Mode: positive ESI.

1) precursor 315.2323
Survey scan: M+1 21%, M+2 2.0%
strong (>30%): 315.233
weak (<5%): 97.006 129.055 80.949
Ion formula C21H31O2+; adduct and structure open. A better scan would help confirm this. It comes off at 3.4 min. Collision energy 27.5.

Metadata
Source: Homo sapiens
Instrument: Thermo Q Exactive Orbitrap
Study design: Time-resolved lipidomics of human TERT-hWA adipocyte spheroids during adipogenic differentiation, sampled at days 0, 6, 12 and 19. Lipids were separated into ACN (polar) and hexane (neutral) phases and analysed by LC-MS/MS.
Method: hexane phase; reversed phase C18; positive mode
Treatment: adipogenic differentiation cocktail
Material: Adipocyte spheroids
Time: day 12
Strain: TERT-hWA
Extract: hexane phase
Project: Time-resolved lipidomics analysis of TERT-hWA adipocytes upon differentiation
